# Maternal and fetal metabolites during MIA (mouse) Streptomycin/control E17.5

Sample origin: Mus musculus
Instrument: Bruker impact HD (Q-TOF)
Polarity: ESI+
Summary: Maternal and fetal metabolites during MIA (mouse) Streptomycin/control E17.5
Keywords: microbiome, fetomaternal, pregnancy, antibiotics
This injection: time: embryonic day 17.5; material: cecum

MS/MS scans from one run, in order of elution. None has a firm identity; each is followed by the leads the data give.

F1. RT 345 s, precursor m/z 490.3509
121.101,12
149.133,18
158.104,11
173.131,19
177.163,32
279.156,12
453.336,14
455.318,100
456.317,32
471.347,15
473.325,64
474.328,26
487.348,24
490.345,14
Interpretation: Ion formula probably C29H48NO5+. (p = 0.60).
Peaks: 473.325: C29H45O5+ (NH3 lost) | 455.318: C29H43O4+ (H2O + NH3 lost) | 177.163: C13H21+ | 173.131: C13H17+ | 149.133: C11H17+ | 121.101: C9H13+

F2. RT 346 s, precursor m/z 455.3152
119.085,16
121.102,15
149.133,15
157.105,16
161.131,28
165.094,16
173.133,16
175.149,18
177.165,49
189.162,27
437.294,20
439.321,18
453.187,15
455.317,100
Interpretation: Ion formula probably C29H43O4+.

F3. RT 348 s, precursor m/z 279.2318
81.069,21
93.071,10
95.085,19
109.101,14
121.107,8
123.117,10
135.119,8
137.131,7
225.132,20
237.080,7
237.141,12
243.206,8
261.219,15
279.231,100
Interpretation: The ion is C18H31O2+.

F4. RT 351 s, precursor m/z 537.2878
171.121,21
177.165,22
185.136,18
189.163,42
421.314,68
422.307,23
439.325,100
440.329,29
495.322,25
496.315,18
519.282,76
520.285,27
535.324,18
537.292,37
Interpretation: Formula: undetermined. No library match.

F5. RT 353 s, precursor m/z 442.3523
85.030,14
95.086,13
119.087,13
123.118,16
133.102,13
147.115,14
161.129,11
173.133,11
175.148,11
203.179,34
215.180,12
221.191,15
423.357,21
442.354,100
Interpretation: Likely the lipid CAR 18:1;O (C25H47NO5, [M+H]+). A better scan would help confirm this. (p = 0.83).
Peaks: 442.354: precursor | 221.191: C15H25O+ | 215.180: C16H23+ | 203.179: C15H23+ | 175.148: C13H19+ | 173.133: C13H17+ | 133.102: C10H13+ | 123.118: C9H15+ | 119.087: C9H11+ | 95.086: C7H11+ | 85.030: C4H5O2+

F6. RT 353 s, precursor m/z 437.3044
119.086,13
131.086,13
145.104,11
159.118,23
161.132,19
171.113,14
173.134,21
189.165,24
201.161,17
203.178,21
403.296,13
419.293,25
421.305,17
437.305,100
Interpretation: Ion formula probably C29H41O3+. (p = 0.77).
Peaks: 437.305: precursor | 419.293: C29H39O2+ (H2O lost) | 203.178: C15H23+ | 189.165: C14H21+ | 173.134: C13H17+ | 161.132: C12H17+ | 159.118: C12H15+ | 131.086: C10H11+ | 119.086: C9H11+

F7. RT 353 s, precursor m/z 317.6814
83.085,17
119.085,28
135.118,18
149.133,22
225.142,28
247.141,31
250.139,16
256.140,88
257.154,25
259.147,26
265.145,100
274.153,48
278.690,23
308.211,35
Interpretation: By mass alone: 83.085 C6H11+. Formula: undetermined. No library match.

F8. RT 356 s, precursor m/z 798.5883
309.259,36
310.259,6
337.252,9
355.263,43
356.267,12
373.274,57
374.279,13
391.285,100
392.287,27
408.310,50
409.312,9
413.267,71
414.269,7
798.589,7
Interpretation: Ion formula probably C48H80NO8+. Another ion of the same compound would help confirm this. (p = 0.70).
Peaks: 798.589: precursor | 413.267: C26H37O4+ | 408.310: C24H42NO4+ | 391.285: C24H39O4+ | 373.274: C24H37O3+ | 355.263: C24H35O2+ | 337.252: C24H33O+ | 309.259: C23H33+

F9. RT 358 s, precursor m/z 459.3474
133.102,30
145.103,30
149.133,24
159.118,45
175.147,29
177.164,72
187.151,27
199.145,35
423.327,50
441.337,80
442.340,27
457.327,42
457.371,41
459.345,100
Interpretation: The ion is C29H47O4+.

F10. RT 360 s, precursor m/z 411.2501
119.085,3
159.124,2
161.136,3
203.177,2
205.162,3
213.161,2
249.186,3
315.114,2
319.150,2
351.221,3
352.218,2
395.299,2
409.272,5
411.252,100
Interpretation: The ion is C24H36NaO4+. Another ion of the same compound would help confirm this.

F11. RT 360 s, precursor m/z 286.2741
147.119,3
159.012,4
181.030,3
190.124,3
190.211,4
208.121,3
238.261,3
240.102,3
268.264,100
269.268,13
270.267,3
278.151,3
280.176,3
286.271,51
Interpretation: Neutral losses: H2O to 268.264. Candidate ion formulas, none certain: C17H36NO2+, score 0.47. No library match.

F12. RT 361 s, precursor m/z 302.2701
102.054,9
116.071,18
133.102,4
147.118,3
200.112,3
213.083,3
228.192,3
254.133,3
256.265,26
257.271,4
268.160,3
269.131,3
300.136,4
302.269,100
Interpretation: Ion formula probably C17H36NO3+. (p = 0.87).
Peaks: 302.269: precursor | 256.265: C16H34NO+ (CH2O2 lost) | 147.118: C11H15+ (C6H21NO3 lost) | 133.102: C10H13+ (C7H23NO3 lost) | 116.071: C5H10NO2+ (C12H26O lost) | 102.054: C4H8NO2+

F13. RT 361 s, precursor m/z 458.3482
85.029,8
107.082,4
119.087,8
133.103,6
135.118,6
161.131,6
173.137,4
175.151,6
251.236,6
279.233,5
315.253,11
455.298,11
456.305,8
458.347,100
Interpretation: Ion formula probably C25H48NO6+. This spectrum alone may not be enough to confirm it.

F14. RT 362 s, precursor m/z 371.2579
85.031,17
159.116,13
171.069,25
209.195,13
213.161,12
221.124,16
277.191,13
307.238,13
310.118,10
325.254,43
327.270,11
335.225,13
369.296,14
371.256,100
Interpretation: The ion is C24H35O3+. May be an in-source fragment.

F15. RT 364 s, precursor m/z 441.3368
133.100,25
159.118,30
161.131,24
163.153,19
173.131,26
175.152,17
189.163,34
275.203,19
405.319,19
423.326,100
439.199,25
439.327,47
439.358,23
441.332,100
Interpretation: The ion is C29H45O3+.

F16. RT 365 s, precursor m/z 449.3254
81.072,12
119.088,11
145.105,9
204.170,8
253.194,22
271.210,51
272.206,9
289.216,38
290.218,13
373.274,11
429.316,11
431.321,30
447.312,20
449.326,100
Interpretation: Ion formula probably C27H45O5+.

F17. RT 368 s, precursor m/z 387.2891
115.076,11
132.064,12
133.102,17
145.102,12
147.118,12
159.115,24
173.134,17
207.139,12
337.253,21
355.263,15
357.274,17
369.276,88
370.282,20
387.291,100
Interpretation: The ion is C25H39O3+.

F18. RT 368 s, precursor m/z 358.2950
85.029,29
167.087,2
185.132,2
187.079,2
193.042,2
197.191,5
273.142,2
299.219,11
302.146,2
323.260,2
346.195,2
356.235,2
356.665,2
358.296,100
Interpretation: Ion formula probably C20H40NO4+. Class: Fatty Acyls. (p = 0.76).
Peaks: 358.296: precursor | 323.260: C20H35O3+ (H2O + NH3 lost) | 197.191: C13H25O+ (C7H15NO3 lost) | 185.132: C14H17+ (C6H23NO4 lost) | 85.029: C4H5O2+

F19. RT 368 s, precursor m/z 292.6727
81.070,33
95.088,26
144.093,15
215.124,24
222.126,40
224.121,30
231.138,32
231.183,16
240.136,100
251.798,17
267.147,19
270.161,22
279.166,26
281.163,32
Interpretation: By mass alone: 81.070 C6H9+. Formula: undetermined. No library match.

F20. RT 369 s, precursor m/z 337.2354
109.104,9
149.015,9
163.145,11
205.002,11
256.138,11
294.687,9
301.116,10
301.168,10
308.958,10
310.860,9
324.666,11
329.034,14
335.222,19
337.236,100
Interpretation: The ion is C18H34NaO4+. Another ion of the same compound would help confirm this.

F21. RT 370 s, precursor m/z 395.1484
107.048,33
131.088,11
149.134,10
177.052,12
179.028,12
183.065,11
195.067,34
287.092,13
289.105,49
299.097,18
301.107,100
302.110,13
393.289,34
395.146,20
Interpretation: Ion formula probably C23H23O6+. (p = 0.58).
Possible structures for C23H22O6 [M+H]+ (probability): COc1cc(O)c(Cc2ccccc2O)c(O)c1C(=O)CCc1ccc(O)cc1: 0.15 | something else: 0.85
Peaks: 395.146: precursor | 301.107: C17H17O5+ (C6H6O lost) | 289.105: C16H17O5+ (C7H6O lost) | 287.092: C16H15O5+ (C7H8O lost) | 183.065: C9H11O4+ | 149.134: C11H17+ | 107.048: C7H7O+

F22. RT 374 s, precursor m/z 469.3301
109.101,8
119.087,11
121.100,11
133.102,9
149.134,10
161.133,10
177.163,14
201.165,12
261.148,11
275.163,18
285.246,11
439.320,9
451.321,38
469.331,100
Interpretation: Ion formula probably C30H45O4+. (p = 0.60).
Peaks: 469.331: precursor | 451.321: C30H43O3+ (H2O lost) | 439.320: C29H43O3+ (CH2O lost) | 275.163: C17H23O3+ (C13H22O lost) | 261.148: C16H21O3+ | 201.165: C15H21+ | 177.163: C13H21+ | 161.133: C12H17+ | 149.134: C11H17+ | 133.102: C10H13+ | 121.100: C9H13+ | 119.087: C9H11+ | 109.101: C8H13+

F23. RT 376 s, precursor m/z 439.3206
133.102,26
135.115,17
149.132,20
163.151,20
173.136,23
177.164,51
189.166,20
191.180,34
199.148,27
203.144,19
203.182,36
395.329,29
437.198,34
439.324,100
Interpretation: The ion is C29H43O3+.

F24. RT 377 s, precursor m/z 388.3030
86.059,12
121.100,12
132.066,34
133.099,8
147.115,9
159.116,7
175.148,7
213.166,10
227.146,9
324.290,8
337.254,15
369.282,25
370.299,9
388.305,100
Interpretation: Ion formula probably C21H42NO5+. Another ion of the same compound would help confirm this.

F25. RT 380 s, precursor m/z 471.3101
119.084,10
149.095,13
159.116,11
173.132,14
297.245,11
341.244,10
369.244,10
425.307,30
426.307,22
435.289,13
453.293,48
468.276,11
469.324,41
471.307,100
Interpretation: Ion formula probably C29H43O5+.

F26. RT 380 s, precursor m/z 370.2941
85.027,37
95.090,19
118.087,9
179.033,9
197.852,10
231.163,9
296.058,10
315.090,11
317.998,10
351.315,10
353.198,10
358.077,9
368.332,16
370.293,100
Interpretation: Ion formula probably C21H40NO4+. A better scan would help confirm this.

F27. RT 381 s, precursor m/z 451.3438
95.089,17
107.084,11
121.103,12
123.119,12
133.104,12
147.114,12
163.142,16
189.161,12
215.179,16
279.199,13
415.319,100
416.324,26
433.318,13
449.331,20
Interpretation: Ion formula probably C27H47O5+. Much of the strong signal is not assigned to this ion.

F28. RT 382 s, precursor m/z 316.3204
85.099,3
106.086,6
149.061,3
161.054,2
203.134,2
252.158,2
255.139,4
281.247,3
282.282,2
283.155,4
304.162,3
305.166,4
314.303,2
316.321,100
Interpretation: Ion formula probably C19H42NO2+. A better scan would help confirm this.

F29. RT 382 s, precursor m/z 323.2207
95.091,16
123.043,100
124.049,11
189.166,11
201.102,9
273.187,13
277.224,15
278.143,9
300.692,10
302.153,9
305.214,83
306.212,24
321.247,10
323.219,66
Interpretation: C19H31O4+; most likely C19H30O4 as [M+H]+. No structure assigned. A better scan would help confirm this. (p = 0.73).
Possible structures for C19H30O4 [M+H]+ (probability): 1-(3,5-dihydroxyphenyl)-12-hydroxytridecan-2-one, CC(O)CCCCCCCCCC(=O)Cc1cc(O)cc(O)c1: 0.08 | 13-(3,5-dihydroxyphenyl)-12-hydroxytridecan-6-one, CCCCCC(=O)CCCCCC(O)Cc1cc(O)cc(O)c1: 0.05 | something else: 0.87
Peaks: 323.219: precursor | 305.214: C19H29O3+ (H2O lost) | 123.043: C7H7O2+
